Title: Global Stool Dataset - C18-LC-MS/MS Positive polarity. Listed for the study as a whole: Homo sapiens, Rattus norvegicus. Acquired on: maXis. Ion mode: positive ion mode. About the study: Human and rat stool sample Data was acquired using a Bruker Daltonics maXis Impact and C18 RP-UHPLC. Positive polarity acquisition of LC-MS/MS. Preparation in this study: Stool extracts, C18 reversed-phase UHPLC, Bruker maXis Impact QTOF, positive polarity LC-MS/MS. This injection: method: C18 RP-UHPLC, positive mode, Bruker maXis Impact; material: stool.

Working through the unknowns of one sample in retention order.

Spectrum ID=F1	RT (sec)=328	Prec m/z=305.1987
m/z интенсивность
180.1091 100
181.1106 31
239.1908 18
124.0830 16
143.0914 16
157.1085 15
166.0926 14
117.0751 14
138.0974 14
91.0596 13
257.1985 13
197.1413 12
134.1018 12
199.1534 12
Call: Low-mass fragments fit 143.0914 C5H11N4O+. Formula: undetermined. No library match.

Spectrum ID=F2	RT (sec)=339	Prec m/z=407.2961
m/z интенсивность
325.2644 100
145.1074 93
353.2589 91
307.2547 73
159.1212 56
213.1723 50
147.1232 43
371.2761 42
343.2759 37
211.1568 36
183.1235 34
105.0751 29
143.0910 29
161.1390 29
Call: Losses from the precursor: 2 H2O to 371.2761. Low-mass fragments fit 161.1390 C6H17N4O+, 147.1232 C5H15N4O+, 143.0910 C5H11N4O+. Formula: undetermined. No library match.

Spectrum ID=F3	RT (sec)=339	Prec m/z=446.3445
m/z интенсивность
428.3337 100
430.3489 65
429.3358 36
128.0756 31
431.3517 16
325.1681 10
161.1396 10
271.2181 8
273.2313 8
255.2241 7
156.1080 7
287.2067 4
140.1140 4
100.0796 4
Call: Losses from the precursor: H2O to 428.3337. Low-mass fragments fit 161.1396 C6H17N4O+. Formula: undetermined. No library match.

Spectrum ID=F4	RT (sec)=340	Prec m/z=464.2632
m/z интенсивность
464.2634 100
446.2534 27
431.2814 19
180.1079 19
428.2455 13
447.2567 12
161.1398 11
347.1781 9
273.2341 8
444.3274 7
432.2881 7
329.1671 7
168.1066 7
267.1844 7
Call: Losses from the precursor: H2O to 446.2534. Low-mass fragments fit 161.1398 C6H17N4O+. Formula: undetermined. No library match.

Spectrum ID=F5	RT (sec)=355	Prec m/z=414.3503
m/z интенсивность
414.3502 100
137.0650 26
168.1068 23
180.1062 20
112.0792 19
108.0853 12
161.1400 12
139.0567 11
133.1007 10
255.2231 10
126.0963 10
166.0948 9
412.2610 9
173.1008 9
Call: Low-mass fragments fit 161.1400 C6H17N4O+, 133.1007 C10H13+. Formula: undetermined. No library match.

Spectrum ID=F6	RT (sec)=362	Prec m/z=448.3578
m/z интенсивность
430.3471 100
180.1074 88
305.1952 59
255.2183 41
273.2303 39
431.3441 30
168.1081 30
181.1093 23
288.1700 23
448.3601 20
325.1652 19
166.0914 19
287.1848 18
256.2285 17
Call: Losses from the precursor: H2O to 430.3471. Formula: undetermined. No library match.

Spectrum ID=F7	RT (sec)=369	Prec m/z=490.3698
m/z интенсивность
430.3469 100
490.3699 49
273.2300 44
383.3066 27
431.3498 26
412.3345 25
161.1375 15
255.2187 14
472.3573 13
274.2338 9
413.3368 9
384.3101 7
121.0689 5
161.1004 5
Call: Losses from the precursor: H2O to 472.3573, C2H4O2 to 430.3469. Formula: undetermined. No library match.

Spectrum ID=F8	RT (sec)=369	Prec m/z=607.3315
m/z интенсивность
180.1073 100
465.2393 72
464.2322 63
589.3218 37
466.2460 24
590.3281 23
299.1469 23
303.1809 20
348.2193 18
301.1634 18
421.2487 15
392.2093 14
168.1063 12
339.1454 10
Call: Losses from the precursor: H2O to 589.3218. Ranked ion formulas (unconfirmed): C33H53O6P2+ 0.81. Top candidate: [M+H]+ of C33H52O6P2. Under C33H53O6P2+: peaks explained: 589.3218 C33H51O5P2+, 339.1454 C14H29O5P2+. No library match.

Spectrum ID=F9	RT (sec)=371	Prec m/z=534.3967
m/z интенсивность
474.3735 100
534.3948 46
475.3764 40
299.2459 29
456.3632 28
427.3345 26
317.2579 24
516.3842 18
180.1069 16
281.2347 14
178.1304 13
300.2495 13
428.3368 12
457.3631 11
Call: Losses from the precursor: H2O to 516.3842, C2H4O2 to 474.3735. Formula: undetermined. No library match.

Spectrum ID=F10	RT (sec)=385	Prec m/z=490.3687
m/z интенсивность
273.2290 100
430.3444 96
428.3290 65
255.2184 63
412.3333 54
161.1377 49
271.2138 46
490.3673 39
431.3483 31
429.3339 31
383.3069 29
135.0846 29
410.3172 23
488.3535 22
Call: Losses from the precursor: C2H4O2 to 430.3444. Formula: undetermined. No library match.

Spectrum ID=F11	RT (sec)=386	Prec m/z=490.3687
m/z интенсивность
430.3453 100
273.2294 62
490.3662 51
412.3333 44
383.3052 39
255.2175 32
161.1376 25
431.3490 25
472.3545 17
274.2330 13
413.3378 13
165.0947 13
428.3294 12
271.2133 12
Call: Losses from the precursor: H2O to 472.3545, C2H4O2 to 430.3453. Formula: undetermined. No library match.

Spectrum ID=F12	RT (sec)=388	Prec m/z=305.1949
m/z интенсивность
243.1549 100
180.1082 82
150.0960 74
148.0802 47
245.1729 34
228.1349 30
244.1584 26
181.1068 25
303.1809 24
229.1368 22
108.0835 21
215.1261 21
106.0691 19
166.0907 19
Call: Losses from the precursor: C2H4O2 to 245.1729. Formula: undetermined. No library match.

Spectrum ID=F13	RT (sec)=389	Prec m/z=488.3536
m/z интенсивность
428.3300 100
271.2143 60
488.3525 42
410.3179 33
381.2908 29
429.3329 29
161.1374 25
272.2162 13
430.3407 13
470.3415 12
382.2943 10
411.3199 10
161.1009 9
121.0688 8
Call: Losses from the precursor: H2O to 470.3415, C2H4O2 to 428.3300. Formula: undetermined. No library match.

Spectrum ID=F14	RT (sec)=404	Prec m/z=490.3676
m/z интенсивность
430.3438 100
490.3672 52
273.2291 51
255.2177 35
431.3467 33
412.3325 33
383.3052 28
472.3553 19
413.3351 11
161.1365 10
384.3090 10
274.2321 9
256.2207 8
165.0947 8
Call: Losses from the precursor: H2O to 472.3553, C2H4O2 to 430.3438. Formula: undetermined. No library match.

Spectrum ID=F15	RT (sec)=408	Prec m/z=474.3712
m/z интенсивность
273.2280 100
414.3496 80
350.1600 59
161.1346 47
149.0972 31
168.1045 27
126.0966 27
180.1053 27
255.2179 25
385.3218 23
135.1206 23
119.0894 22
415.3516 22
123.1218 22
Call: Losses from the precursor: C2H4O2 to 414.3496. Formula: undetermined. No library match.

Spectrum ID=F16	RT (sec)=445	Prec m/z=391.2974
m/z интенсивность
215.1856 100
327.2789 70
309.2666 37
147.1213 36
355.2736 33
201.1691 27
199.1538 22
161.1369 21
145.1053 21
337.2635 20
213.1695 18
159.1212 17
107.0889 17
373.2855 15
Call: Losses from the precursor: H2O to 373.2855, 2 H2O to 355.2736, 3 H2O to 337.2635, CH2O2 + H2O to 327.2789. Formula: undetermined. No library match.

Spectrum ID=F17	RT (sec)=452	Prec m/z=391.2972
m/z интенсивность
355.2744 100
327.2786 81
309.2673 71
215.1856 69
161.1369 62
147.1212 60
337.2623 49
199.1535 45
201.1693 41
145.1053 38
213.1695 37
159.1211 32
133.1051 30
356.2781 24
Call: Losses from the precursor: 2 H2O to 355.2744, CH2O2 + H2O to 327.2786. Ranked ion formulas (unconfirmed): C23H39N2O3+ 0.16. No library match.

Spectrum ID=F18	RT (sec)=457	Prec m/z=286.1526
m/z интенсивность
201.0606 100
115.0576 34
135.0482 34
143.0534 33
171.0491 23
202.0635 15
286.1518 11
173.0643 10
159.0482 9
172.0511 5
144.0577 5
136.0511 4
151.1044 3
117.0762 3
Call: Likely formula C16H19N3O2 ([M+H]+, ion C16H20N3O2+). Much of the strong signal is not assigned to this ion.

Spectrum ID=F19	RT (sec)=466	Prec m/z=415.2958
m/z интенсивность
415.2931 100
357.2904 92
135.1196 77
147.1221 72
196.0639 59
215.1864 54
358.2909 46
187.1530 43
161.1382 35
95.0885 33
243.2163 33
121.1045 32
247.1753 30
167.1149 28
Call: Low-mass fragments fit 161.1382 C6H17N4O+. Formula: undetermined. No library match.

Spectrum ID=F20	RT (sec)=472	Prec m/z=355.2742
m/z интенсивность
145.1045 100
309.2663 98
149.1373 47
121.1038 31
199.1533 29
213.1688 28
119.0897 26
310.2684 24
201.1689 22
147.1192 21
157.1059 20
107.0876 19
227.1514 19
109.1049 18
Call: Losses from the precursor: CH2O2 to 309.2663. Formula: undetermined. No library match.

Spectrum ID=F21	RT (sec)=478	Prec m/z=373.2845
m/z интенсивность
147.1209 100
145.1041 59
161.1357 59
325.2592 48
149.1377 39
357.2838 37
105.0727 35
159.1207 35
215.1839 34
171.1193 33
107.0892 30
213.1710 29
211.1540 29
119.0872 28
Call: Ion formula probably C23H37N2O2+. Much of the strong signal is not assigned to this ion.

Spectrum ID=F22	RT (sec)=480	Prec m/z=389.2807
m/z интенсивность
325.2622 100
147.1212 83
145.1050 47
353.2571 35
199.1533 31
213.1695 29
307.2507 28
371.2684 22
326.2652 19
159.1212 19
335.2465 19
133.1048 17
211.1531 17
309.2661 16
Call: Losses from the precursor: H2O to 371.2684, 2 H2O to 353.2571, 3 H2O to 335.2465, CH2O2 + H2O to 325.2622. Formula: undetermined. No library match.

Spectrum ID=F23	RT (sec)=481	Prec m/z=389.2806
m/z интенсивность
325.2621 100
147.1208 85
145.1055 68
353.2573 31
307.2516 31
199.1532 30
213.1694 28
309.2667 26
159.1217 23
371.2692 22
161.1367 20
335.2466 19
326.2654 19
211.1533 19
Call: Losses from the precursor: H2O to 371.2692, 2 H2O to 353.2573, 3 H2O to 335.2466, CH2O2 + H2O to 325.2621. Formula: undetermined. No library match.

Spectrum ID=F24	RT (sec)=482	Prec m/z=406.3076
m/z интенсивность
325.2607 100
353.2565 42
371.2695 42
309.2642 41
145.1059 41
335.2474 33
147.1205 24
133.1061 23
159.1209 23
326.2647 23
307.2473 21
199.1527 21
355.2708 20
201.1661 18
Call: Losses from the precursor: H2O + NH3 to 371.2695. Ranked ion formulas (unconfirmed): C21H45NO4P+ 0.21. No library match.

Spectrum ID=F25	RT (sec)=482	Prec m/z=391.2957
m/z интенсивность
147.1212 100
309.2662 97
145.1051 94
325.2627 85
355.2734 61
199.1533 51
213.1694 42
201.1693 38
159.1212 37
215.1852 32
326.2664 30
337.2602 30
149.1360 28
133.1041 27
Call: Losses from the precursor: 2 H2O to 355.2734. Formula: undetermined. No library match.

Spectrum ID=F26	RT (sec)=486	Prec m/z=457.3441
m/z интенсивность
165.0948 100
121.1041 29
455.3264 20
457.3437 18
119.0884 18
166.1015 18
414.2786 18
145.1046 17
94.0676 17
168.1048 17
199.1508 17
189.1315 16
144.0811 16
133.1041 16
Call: Low-mass fragments fit 144.0811 C10H10N+. Formula: undetermined. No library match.

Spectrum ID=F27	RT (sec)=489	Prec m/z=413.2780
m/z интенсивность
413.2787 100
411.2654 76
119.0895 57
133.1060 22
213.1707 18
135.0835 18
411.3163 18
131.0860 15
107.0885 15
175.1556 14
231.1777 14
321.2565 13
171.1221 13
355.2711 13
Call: Low-mass fragments fit 131.0860 C10H11+. Formula: undetermined. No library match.

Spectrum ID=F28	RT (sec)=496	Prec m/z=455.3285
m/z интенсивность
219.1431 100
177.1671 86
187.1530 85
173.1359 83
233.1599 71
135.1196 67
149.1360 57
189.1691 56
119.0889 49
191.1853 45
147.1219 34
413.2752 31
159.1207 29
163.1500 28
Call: Ion formula probably C25H47N2O3S+.

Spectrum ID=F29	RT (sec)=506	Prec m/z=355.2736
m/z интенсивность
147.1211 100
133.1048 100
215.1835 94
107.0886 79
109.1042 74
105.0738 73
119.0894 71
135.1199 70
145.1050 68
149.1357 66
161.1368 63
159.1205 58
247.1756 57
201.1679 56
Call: Formula: undetermined. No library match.
